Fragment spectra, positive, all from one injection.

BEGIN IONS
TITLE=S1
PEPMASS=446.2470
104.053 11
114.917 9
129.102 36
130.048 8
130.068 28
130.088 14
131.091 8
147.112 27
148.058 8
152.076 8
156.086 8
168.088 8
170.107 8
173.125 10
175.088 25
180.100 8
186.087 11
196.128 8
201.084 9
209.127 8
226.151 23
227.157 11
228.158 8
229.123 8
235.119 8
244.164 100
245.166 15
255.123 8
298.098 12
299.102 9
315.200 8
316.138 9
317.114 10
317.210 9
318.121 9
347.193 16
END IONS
Ion formula probably C19H36N5O5S+. This scan alone may not settle the call. It comes off at 0.5 min.
Chance of each structure for C19H35N5O5S [M+H]+: CSCCC(N)C(=O)NC(C)C(=O)N1CCCC1C(=O)NC(CCCCN)C(=O)O (in silico) (0.13); none of these (0.87)

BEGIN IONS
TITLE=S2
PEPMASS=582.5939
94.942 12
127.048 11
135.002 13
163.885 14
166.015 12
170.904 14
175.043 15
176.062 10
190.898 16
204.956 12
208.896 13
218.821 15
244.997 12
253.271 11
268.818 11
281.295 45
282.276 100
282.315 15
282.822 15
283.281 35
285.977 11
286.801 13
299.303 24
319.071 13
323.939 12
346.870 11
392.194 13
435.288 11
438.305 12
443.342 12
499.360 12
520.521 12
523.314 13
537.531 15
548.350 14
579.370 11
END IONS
Composition C36H76N3O2+; not identified further. This ion alone may not settle the call. Some main peaks are unassigned, so the spectrum may be mixed. It comes off at 10.6 min.

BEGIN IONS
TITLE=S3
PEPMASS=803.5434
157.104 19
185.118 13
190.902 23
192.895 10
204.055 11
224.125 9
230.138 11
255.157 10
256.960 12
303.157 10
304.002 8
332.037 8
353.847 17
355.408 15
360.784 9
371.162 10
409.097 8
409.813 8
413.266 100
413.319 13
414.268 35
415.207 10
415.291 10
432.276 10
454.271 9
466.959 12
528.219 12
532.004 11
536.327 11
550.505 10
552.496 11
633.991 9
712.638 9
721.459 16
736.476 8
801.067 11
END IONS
Ion formula probably C48H76NaO8+. Some main peaks are unassigned, so the spectrum may be mixed. It comes off at 9.8 min.

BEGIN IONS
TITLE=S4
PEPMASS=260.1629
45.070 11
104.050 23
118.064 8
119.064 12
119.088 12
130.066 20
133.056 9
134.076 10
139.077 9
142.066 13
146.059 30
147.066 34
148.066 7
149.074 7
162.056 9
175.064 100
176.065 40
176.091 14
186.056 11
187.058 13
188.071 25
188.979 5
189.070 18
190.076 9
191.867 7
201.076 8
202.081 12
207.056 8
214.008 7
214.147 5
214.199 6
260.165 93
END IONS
Composition C16H22NO2+; not identified further. This scan alone may not settle the call. It comes off at 8.9 min.

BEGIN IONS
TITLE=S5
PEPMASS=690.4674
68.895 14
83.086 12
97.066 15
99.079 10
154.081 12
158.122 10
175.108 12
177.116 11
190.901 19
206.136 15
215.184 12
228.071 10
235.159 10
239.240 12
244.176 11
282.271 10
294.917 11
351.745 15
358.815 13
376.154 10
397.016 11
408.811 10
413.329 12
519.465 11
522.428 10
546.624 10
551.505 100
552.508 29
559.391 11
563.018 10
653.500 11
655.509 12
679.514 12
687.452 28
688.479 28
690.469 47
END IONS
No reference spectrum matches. Formula: undetermined. Small ions: 97.066 C6H9O+, 83.086 C6H11+. It comes off at 10.2 min.

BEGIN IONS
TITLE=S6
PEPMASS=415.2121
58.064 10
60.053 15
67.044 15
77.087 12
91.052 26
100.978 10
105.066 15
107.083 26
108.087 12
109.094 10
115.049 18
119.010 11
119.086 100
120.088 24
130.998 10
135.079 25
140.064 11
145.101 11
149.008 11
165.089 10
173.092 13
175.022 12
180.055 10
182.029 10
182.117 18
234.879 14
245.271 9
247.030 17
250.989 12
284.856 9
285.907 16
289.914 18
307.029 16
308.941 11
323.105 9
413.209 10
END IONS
Composition C24H31O6+; not identified further. Some main peaks are unassigned, so the spectrum may be mixed. It comes off at 6.1 min.

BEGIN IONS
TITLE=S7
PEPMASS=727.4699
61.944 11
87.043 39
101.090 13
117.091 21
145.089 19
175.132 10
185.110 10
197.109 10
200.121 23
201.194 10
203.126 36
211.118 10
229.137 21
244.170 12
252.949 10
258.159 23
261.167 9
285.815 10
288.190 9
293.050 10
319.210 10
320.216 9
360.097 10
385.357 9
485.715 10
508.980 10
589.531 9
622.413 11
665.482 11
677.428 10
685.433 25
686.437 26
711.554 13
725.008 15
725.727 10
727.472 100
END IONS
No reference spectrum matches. Formula: undetermined. Small ions: 117.091 C6H13O2+, 87.043 C4H7O2+. It comes off at 10.0 min.

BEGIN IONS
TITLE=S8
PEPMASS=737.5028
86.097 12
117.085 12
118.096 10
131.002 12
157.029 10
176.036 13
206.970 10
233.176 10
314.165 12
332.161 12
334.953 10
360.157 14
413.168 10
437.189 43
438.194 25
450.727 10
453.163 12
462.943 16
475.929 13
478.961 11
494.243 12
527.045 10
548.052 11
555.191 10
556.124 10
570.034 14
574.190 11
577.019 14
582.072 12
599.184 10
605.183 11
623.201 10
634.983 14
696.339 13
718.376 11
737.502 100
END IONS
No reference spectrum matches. Formula: undetermined. Small ions: 118.096 C4H12N3O+, 86.097 C5H12N+. It comes off at 6.2 min.

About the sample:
Species named by the depositors: Homo sapiens
MS platform: maXis
Preparation in this study: Isolates grown on Todd Hewitt agar plates, extracted and analyzed by LC-MS on a maXis qTOF.
Sample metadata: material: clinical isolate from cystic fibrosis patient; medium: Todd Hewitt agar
Project: CF Strains Todd Hewitt Agar
Keywords: Cystic fibrosis, bacterial isolates
